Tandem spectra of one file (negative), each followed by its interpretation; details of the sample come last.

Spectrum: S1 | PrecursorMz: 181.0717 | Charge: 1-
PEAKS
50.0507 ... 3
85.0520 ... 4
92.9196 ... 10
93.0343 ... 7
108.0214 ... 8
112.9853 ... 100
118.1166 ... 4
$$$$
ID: Best ion formula, uncertain: C6H13O6-. A better scan would help confirm this. Some main peaks are unassigned, so the spectrum may be mixed. Eluted at 10.1 min. Collision energy 35.

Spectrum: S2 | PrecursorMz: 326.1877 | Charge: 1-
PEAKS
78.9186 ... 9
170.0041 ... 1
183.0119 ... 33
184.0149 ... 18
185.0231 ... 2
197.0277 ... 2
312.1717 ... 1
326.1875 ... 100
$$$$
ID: Tentatively 4-dodecan-6-ylbenzenesulfonic acid, CCCCCCC(CCCCC)c1ccc(S(=O)(=O)O)cc1 or a related isomer (C18H30O3S, [M-H]-). Likely class: Benzene and substituted derivatives. The selected precursor is its M+1 isotope peak. (p = 0.51). Eluted at 10.0 min. Collision energy 35.

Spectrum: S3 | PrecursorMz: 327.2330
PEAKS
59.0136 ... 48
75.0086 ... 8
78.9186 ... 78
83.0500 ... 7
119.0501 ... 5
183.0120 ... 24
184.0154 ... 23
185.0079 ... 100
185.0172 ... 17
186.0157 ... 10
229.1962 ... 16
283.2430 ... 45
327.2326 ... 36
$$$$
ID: The ion is C22H31O2-. Eluted at 10.0 min. Collision energy 35.

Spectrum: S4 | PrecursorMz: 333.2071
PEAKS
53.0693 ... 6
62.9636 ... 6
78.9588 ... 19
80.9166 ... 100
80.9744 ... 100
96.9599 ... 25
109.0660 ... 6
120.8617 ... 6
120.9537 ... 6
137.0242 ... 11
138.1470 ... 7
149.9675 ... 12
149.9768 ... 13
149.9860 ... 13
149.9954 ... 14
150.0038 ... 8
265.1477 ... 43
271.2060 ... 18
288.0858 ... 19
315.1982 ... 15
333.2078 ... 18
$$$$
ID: The ion is C20H29O4-. A better scan would help confirm this. Some main peaks are unassigned, so the spectrum may be mixed. The spectrum may be mixed. Eluted at 10.0 min. Collision energy 35.

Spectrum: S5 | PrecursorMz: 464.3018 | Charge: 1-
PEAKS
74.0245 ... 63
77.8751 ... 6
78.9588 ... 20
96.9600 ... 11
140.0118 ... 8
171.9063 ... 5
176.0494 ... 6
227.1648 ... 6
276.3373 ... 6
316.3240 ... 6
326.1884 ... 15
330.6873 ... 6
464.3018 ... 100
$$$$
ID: [M-H]- of C26H43NO6; probably glycocholic acid, CC(CCC(=O)NCC(=O)O)C1CCC2C3C(O)CC4CC(O)CCC4(C)C3CC(O)C12C or a near isomer. Likely class: Steroids and steroid derivatives. A better scan would help confirm this. (p = 0.79). Eluted at 10.0 min. Collision energy 35.
Assigned peaks: 464.3018: precursor | 227.1648: C13H23O3- | 140.0118: C6H4O4-• | 74.0245: C2H4NO2-
Ranked candidates for C26H43NO6 [M-H]-: 0.14 glycohyocholic acid, CC(CCC(=O)NCC(=O)O)C1CCC2C3C(O)C(O)C4CC(O)CCC4(C)C3CCC12C | 0.14 glycocholic acid, CC(CCC(=O)NCC(=O)O)C1CCC2C3C(O)CC4CC(O)CCC4(C)C3CC(O)C12C | 0.03 CC(CCC(=O)NCC(=O)O)C1CCC2C3(O)CCC4CC(O)CCC4(C)C3CC(O)C12C | 0.69 other

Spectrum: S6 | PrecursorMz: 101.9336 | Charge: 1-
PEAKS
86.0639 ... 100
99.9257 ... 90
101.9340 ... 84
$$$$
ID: Likely inorganic or metal-containing ion. A better scan would help confirm this. (p = 0.78). Eluted at 10.0 min. Collision energy 35.

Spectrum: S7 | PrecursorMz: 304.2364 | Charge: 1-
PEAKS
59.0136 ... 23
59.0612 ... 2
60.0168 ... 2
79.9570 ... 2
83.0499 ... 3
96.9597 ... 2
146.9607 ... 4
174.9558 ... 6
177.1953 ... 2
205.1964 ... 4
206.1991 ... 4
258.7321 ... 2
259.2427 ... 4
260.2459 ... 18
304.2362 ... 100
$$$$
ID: Probably FA 20:4, C20H32O2, as [M-H]-. The selected precursor is its M+1 isotope peak. (p = 0.88). Eluted at 10.0 min. Collision energy 35.

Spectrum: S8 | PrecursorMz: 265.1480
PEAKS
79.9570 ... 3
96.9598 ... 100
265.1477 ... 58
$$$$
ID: [M-H]- of C12H26O4S; probably Dodecyl sulfate, CCCCCCCCCCCCOS(=O)(=O)O or a near isomer. Likely class: Organic sulfuric acids and derivatives. (p = 0.71). Eluted at 10.1 min. Collision energy 35.
Assigned peaks: 265.1477: precursor | 96.9598: HO4S-
Ranked candidates for C12H26O4S [M-H]-: 0.71 Dodecyl sulfate, CCCCCCCCCCCCOS(=O)(=O)O | 0.29 other

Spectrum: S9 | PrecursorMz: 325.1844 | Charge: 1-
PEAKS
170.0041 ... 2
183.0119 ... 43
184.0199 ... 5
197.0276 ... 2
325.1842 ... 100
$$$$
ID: Tentatively 4-dodecan-6-ylbenzenesulfonic acid, CCCCCCC(CCCCC)c1ccc(S(=O)(=O)O)cc1 or a related isomer (C18H30O3S, [M-H]-). Likely class: Benzene and substituted derivatives. (p = 0.52). Eluted at 10.0 min. Collision energy 35.
Assigned peaks: 325.1842: precursor | 197.0276: C9H9O3S- | 184.0199: C8H8O3S-• | 183.0119: C8H7O3S-
Ranked candidates for C18H30O3S [M-H]-: 0.30 4-dodecan-3-ylbenzenesulfonic acid, CCCCCCCCCC(CC)c1ccc(S(=O)(=O)O)cc1 | 0.09 4-dodecan-2-ylbenzenesulfonic acid, CCCCCCCCCCC(C)c1ccc(S(=O)(=O)O)cc1 | 0.03 4-dodecan-6-ylbenzenesulfonic acid, CCCCCCC(CCCCC)c1ccc(S(=O)(=O)O)cc1 | 0.03 4-(4,6,8-trimethylnonan-3-yl)benzenesulfonic acid, CCC(c1ccc(S(=O)(=O)O)cc1)C(C)CC(C)CC(C)C | 0.55 other

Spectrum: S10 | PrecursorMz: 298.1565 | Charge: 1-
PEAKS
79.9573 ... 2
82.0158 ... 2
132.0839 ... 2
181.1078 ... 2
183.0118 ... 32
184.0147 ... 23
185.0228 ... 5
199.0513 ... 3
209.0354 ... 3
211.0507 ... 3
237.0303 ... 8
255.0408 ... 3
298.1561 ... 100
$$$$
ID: The ion is C16H25O3S-. The selected precursor is its M+1 isotope peak. Eluted at 10.1 min. Collision energy 35.

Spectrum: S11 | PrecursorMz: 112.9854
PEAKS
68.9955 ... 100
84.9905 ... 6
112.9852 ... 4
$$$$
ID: [M-H]- of C2HF3O2, probably Trifluoroacetic acid, O=C(O)C(F)(F)F. Likely class: Carboxylic acids and derivatives. (p = 0.81). Eluted at 10.1 min. Collision energy 35.
Assigned peaks: 112.9852: precursor | 84.9905: CF3O- (CO lost) | 68.9955: CF3- (CO2 lost)
Ranked candidates for C2HF3O2 [M-H]-: 0.81 Trifluoroacetic acid, O=C(O)C(F)(F)F | 0.19 other

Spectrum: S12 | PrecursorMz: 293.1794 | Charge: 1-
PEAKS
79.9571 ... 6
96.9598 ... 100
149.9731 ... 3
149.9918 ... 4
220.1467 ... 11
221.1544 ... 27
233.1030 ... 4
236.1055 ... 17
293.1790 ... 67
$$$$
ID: Likely formula C14H30O4S ([M-H]-, ion C14H29O4S-). A better scan would help confirm this. (p = 0.73). Eluted at 10.1 min. Collision energy 35.
Assigned peaks: 293.1790: precursor | 221.1544: C14H21O2- (H8O2S lost) | 96.9598: HO4S-
Ranked candidates for C14H30O4S [M-H]-: 0.10 Myristyl sulfate, CCCCCCCCCCCCCCOS(=O)(=O)O | 0.09 sodium-tetradecyl-sulfate, CCCCC(CC)CCC(CC(C)C)OS(=O)(=O)O | 0.81 other

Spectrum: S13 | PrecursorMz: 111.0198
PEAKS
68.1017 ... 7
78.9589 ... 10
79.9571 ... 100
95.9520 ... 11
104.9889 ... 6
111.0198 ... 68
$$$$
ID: Likely inorganic or metal-containing ion. (p = 0.80). Eluted at 10.0 min. Collision energy 35.

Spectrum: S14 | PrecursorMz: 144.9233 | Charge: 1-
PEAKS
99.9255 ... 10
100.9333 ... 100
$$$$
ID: Likely inorganic or metal-containing ion. (p = 0.80). Eluted at 10.0 min. Collision energy 35.

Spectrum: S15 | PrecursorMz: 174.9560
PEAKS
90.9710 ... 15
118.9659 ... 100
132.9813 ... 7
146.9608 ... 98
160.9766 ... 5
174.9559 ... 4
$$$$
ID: Probably not a sample metabolite as such: calcium adduct ion, CaC3H3O6-. (p = 0.89). Eluted at 10.1 min. Collision energy 35.

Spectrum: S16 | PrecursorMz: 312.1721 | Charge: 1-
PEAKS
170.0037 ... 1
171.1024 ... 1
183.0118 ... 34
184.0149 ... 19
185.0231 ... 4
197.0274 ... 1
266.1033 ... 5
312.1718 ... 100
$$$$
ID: Likely formula C17H28O3S ([M-H]-, ion C17H27O3S-). Likely class: Benzene and substituted derivatives. The selected precursor is its M+1 isotope peak. (p = 0.93). Eluted at 10.0 min. Collision energy 35.

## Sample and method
Sample origin: Homo sapiens
Instrument: Thermo Fusion Tribrid Orbitrap
Study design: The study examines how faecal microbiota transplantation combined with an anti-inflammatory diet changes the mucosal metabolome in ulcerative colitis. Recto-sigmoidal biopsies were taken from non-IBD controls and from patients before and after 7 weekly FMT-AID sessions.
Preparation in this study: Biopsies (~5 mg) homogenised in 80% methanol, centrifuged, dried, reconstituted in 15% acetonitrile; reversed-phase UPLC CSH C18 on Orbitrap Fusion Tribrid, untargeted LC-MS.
Sample: treatment: before FMT-AID; material: colon biopsy; clinical group: ulcerative colitis; sample source: Biopsy
Dataset: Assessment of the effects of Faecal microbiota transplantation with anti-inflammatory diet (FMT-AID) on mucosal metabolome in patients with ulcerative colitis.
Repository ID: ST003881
